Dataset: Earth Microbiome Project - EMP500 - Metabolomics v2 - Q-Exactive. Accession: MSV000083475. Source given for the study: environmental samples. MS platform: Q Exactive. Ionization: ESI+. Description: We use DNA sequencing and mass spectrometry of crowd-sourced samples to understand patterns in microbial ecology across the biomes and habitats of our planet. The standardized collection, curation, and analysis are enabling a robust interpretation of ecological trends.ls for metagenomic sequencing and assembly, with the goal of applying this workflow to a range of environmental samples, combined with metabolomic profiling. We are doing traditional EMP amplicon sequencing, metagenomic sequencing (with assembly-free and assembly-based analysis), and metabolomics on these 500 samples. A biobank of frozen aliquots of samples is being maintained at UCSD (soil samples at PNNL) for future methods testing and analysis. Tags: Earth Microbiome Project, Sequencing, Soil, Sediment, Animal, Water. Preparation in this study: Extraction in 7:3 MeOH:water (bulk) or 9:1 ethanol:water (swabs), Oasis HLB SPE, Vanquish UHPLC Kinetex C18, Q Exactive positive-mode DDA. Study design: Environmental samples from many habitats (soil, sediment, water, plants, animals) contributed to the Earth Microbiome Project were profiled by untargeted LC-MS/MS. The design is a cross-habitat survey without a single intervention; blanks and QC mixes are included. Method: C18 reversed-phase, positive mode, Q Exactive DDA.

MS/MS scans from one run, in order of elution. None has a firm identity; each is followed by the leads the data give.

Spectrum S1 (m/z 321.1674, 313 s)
large (>25%): 321.1671 [C16H26NaO5+ (precursor)]
small (<25%): 275.2006; 121.1014 [C9H13+]; 81.0701 [C6H9+]; 79.0543 [C6H7+]; 105.0696 [C8H9+]; 133.1009 [C10H13+]; 107.0855 [C8H11+]; 111.0808 [C7H11O+]; 125.0960 [C8H13O+]
Best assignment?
Composition C16H26NaO5+; not identified further. Another ion of the same compound would help confirm this.

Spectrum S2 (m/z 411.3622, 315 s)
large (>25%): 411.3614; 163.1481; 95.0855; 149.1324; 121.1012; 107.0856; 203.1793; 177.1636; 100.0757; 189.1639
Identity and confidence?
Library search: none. No formula scored well. Fragments with one fitting formula: 163.1481 C12H19+, 149.1324 C11H17+, 121.1012 C9H13+, 107.0856 C8H11+, 100.0757 C5H10NO+, 95.0855 C7H11+.

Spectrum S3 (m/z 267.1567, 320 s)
large (>25%): 267.1565 [C13H24NaO4+ (precursor)]; 155.0314 [C5H8NaO4+]
small (<25%): 107.0492 [C7H7O+]; 95.0856 [C7H11+]; 81.0699 [C6H9+]; 69.0701 [C5H9+]; 83.0494 [C5H7O+]; 91.0542 [C7H7+]; 209.1147 [C10H18NaO3+ loss of C3H6O]; 217.1945
Which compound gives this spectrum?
Best ion formula, uncertain: C13H24NaO4+.

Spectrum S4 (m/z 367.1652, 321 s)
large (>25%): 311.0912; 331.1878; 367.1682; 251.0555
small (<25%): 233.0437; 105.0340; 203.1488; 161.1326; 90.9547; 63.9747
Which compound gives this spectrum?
Best ion formula, uncertain: C18H29ClNaO4+. A better scan would help confirm this.

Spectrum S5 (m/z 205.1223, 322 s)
large (>25%): 113.9637; 205.1221 [C13H17O2+ (precursor)]; 131.9741; 187.1116 [C13H15O+ loss of H2O]; 145.1011 [C11H13+ loss of C2H4O2]; 169.1010 [C13H13+ loss of 2 H2O]; 159.1168 [C12H15+ loss of CH2O2]
small (<25%): 163.1120 [C11H15O+ loss of C2H2O]; 121.0648 [C8H9O+ loss of C5H8O]; 121.1008 [C9H13+ loss of C4H4O2]
What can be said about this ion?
Composition C13H17O2+; not identified further.

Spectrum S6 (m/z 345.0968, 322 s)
large (>25%): 345.0967 [C18H17O7+ (precursor)]; 330.0732 [C17H14O7+•]
small (<25%): 315.0498 [C16H11O7+ loss of C2H6]; 329.0648 [C17H13O7+ loss of CH4]; 287.0551; 259.0608; 327.2303; 163.1121; 81.0699; 177.1268
Identity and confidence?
Tentatively Pachypodol, COc1cc(O)c2c(=O)c(OC)c(-c3ccc(O)c(OC)c3)oc2c1 (C18H16O7, [M+H]+).
Ranked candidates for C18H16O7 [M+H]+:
Pachypodol, COc1cc(O)c2c(=O)c(OC)c(-c3ccc(O)c(OC)c3)oc2c1 (50%)
Ayanin, COc1cc(O)c2c(=O)c(OC)c(-c3ccc(OC)c(O)c3)oc2c1 (11%)
none of these (39%)

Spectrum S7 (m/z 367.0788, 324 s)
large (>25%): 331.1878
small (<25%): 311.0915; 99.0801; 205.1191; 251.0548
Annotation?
Composition C18H16NaO7+; not identified further. Some main peaks are unassigned, so the spectrum may be mixed.

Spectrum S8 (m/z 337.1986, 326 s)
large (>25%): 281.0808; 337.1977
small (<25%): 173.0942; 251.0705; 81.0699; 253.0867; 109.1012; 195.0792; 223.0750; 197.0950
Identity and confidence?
Composition C17H30NaO5+; not identified further. Another ion of the same compound would help confirm this.

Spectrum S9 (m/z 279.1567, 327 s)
large (>25%): 279.1568 [C14H24NaO4+ (precursor)]
small (<25%): 81.0700 [C6H9+]; 95.0856 [C7H11+]; 67.0546 [C5H7+]; 109.1012 [C8H13+]; 121.1013 [C9H13+]; 123.1167 [C9H15+]; 93.0698 [C7H9+]; 107.0854 [C8H11+]; 69.0701 [C5H9+]
What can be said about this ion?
Best ion formula, uncertain: C14H24NaO4+.

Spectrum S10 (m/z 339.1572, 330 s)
large (>25%): 173.0208 [C8H6NaO3+]
small (<25%): 321.2415; 339.1564 [C19H24NaO4+ (precursor)]; 189.1252 [C11H18NaO+]; 111.0077 [C5H3O3+]; 283.0606; 83.0856 [C6H11+]; 69.0702 [C5H9+]; 139.0391 [C7H7O3+]; 127.0392 [C6H7O3+]
Annotation?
Best ion formula, uncertain: C19H24NaO4+.

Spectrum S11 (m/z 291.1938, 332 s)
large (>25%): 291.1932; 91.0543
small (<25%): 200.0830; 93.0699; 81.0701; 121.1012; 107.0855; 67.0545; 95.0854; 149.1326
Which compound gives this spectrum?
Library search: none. No formula scored well. Fragments with one fitting formula: 149.1326 C11H17+, 121.1012 C9H13+, 107.0855 C8H11+, 95.0854 C7H11+, 93.0699 C7H9+, 91.0543 C7H7+, 81.0701 C6H9+, 67.0545 C5H7+.

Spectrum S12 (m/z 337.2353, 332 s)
large (>25%): 337.2345 [C18H34NaO4+ (precursor)]
small (<25%): 95.0853 [C7H11+]; 64.9777; 123.0799 [C8H11O+]; 69.0702 [C5H9+]; 97.1014 [C7H13+]; 308.7770; 107.0855 [C8H11+]; 308.8673; 93.0692 [C7H9+]
Annotation?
Likely formula C18H34O4 ([M+Na]+, ion C18H34NaO4+). A better scan would help confirm this.
Ranked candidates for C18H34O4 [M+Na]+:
Dibutyl sebacate, CCCCOC(=O)CCCCCCCCC(=O)OCCCC (24%)
none of these (76%)

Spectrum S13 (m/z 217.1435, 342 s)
large (>25%): 121.1013 [C9H13+ loss of C2H8O4]; 161.1322; 133.1010 [C10H13+ loss of CH8O4]; 147.1168; 95.0855 [C7H11+]; 119.0853 [C9H11+ loss of C2H10O4]; 135.1168 [C10H15+ loss of CH6O4]; 105.0699 [C8H9+]; 81.0702 [C6H9+]; 109.1012 [C8H13+]
What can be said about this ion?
Likely formula C11H20O4 ([M+H]+, ion C11H21O4+).
Ranked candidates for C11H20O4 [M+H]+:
10-Methoxy-10-oxodecanoic acid, COC(=O)CCCCCCCCC(=O)O (7%)
Undecanedioic acid, O=C(O)CCCCCCCCCC(=O)O (4%)
none of these (89%)

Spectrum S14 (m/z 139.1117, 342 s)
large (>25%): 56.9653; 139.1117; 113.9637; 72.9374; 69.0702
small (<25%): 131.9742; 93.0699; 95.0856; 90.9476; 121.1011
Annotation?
Composition C9H15O+; not identified further. Some main peaks are unassigned, so the spectrum may be mixed.

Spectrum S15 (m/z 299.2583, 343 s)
large (>25%): 281.2670; 95.0855 [C7H11+]; 81.0701 [C6H9+]; 97.1012 [C7H13+]; 69.0703 [C5H9+]; 83.0857 [C6H11+]; 121.1010 [C9H13+]; 55.0547 [C4H7+]; 217.1946 [C16H25+ loss of C2H10O3]
small (<25%): 135.1167 [C10H15+]
What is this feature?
Composition C18H35O3+; not identified further.

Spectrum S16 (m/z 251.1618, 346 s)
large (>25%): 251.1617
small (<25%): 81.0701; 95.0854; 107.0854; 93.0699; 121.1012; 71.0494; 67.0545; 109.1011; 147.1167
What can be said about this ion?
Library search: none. Tentative formulas, best first: C13H24NaO3+, score 0.17. Fragments with one fitting formula: 109.1011 C8H13+, 95.0854 C7H11+, 81.0701 C6H9+, 71.0494 C4H7O+, 67.0545 C5H7+.

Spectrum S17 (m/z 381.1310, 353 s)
large (>25%): 381.1310 [C20H22NaO6+ (precursor)]
small (<25%): 147.0443 [C9H7O2+]; 173.0207 [C8H6NaO3+]; 235.1429; 339.0288; 161.9649; 378.2939
Annotation?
Best ion formula, uncertain: C20H22NaO6+.

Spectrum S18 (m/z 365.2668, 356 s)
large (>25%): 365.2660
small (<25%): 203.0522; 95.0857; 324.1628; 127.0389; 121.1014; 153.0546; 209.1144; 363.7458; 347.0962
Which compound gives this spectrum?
Composition C20H38NaO4+; not identified further. A better scan would help confirm this.

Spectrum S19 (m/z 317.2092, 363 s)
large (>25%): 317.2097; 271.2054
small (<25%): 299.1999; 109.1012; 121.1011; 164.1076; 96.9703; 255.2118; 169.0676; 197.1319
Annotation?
Best ion formula, uncertain: C18H30NaO3+. A better scan would help confirm this.

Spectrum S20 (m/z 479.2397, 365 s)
large (>25%): 329.2085 [C19H30NaO3+]; 479.2363 [C27H36NaO6+ (precursor)]; 173.0208 [C8H6NaO3+]
small (<25%): 97.0211; 90.0733
What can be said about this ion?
Best ion formula, uncertain: C27H36NaO6+.

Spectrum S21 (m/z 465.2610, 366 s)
large (>25%): 315.2294 [C19H32NaO2+]
small (<25%): 465.2606 [C27H38NaO5+ (precursor)]; 173.0210 [C8H6NaO3+]
What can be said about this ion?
Best ion formula, uncertain: C27H38NaO5+.

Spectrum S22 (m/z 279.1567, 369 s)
large (>25%): 279.1568 [C14H24NaO4+ (precursor)]; 95.0855 [C7H11+]; 81.0700 [C6H9+]; 67.0546 [C5H7+]; 109.1012 [C8H13+]
small (<25%): 121.1010 [C9H13+]; 107.0857 [C8H11+]; 123.1168 [C9H15+]; 135.1168 [C10H15+]; 93.0701 [C7H9+]
Which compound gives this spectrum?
Best ion formula, uncertain: C14H24NaO4+.

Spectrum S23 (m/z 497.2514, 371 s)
large (>25%): 207.0264 [C8H8NaO5+]; 497.2490 [C27H38NaO7+ (precursor)]; 313.2136 [C19H30NaO2+]
small (<25%): 184.0734 [C9H12O4+•]; 185.0763; 201.0361; 203.0520; 313.1765; 227.1245; 259.1153
Which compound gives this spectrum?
Best ion formula, uncertain: C27H38NaO7+.

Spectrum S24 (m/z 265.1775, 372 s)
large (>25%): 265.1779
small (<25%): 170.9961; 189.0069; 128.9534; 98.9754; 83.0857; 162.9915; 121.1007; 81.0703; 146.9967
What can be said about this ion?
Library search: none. No formula scored well. Fragments with one fitting formula: 121.1007 C9H13+, 83.0857 C6H11+, 81.0703 C6H9+.

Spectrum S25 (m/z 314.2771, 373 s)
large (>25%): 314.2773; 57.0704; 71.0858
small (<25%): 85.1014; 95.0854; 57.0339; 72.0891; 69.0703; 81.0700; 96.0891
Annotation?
Composition C19H37O3+; not identified further. Class: Fatty Acyls. What was isolated is the M+1 isotope of that ion.

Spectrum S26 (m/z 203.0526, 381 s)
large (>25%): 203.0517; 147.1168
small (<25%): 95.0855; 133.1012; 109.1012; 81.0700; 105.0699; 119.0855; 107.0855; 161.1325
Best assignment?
Best ion formula, uncertain: C6H12NaO6+. This spectrum alone may not be enough to confirm it.

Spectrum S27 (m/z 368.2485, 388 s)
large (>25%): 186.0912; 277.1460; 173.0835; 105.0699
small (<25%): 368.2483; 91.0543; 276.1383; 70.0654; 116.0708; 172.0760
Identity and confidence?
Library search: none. No formula scored well. Fragments with one fitting formula: 116.0708 C5H10NO2+, 105.0699 C8H9+, 91.0543 C7H7+, 70.0654 C4H8N+.

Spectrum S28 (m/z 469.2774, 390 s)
large (>25%): 469.2770 [C23H42NaO8+ (precursor)]; 297.1671 [C14H26NaO5+]
small (<25%): 195.0990 [C9H16NaO3+]; 353.1933 [C17H30NaO6+]; 181.0833 [C8H14NaO3+]; 95.0854 [C7H11+]; 123.0805 [C8H11O+]; 81.0700 [C6H9+]; 283.1149 [C12H20NaO6+]; 155.1065 [C9H15O2+]
Best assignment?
Best ion formula, uncertain: C23H42NaO8+. Another ion of the same compound would help confirm this.

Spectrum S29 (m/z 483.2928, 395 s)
large (>25%): 483.2927 [C24H44NaO8+ (precursor)]; 311.1824 [C15H28NaO5+]
small (<25%): 353.1945; 195.0989 [C9H16NaO3+]; 457.5178; 123.0809 [C8H11O+]; 422.4000; 384.7314; 224.9078; 303.1308
Annotation?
Likely formula C24H44O8 ([M+Na]+, ion C24H44NaO8+). A better scan would help confirm this.

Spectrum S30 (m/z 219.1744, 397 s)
large (>25%): 219.1744 [C15H23O+ (precursor)]
small (<25%): 201.1311; 57.0704 [C4H9+]; 201.1633 [C15H21+ loss of H2O]; 133.1012 [C10H13+ loss of C5H10O]; 82.9450; 159.1166 [C12H15+ loss of C3H8O]; 163.1119 [C11H15O+ loss of C4H8]; 145.1005 [C11H13+ loss of C4H10O]; 95.0854 [C7H11+]
Which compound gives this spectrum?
Composition C15H23O+; not identified further.
Ranked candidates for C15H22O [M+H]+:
Nootkatone, C=C(C)C1CCC2=CC(=O)CC(C)C2(C)C1 (24%)
none of these (76%)

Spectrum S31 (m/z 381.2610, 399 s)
large (>25%): 381.2601 [C20H38NaO5+ (precursor)]
small (<25%): 321.2397 [C18H34NaO3+ loss of C2H4O2]; 147.0441; 235.1432; 187.0366; 109.1013 [C8H13+]; 161.1324 [C12H17+]; 72.0809; 95.0852 [C7H11+]; 307.2224
Best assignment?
Likely formula C20H38O5 ([M+Na]+, ion C20H38NaO5+). A better scan would help confirm this.

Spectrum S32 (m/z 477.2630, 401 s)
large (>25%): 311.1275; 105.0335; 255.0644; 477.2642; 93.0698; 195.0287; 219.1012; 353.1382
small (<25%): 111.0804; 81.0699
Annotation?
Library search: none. Tentative formulas, best first: C30H37O5+, score 0.78; C22H41N2O7S+, score 0.21. If C30H37O5+: fragment formulas: 353.1382 C21H21O5+, 311.1275 C19H19O4+, 255.0644 C15H11O4+, 219.1012 C13H15O3+, 195.0287 C9H7O5+, 111.0804 C7H11O+, 105.0335 C7H5O+, 93.0698 C7H9+, 81.0699 C6H9+.

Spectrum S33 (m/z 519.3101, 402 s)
large (>25%): 255.0652 [C15H11O4+]; 123.1168 [C9H15+]; 309.1119 [C19H17O4+]; 311.1273 [C19H19O4+]; 105.0335 [C7H5O+]; 195.0285 [C9H7O5+]; 377.1760; 433.2379 [C28H33O4+ loss of C5H10O]
small (<25%): 81.0700 [C6H9+]; 219.1019 [C13H15O3+]
Best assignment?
Likely formula C33H42O5 ([M+H]+, ion C33H43O5+).

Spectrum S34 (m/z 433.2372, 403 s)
large (>25%): 123.1168 [C9H15+]; 309.1122 [C19H17O4+]; 255.0650 [C15H11O4+]; 195.0288; 295.0962 [C18H15O4+]; 311.1277 [C19H19O4+]
small (<25%): 81.0700 [C6H9+]; 105.0335 [C7H5O+]; 377.1749 [C24H25O4+ loss of C4H8]; 253.0859 [C16H13O3+]
Best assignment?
Best ion formula, uncertain: C28H33O4+.
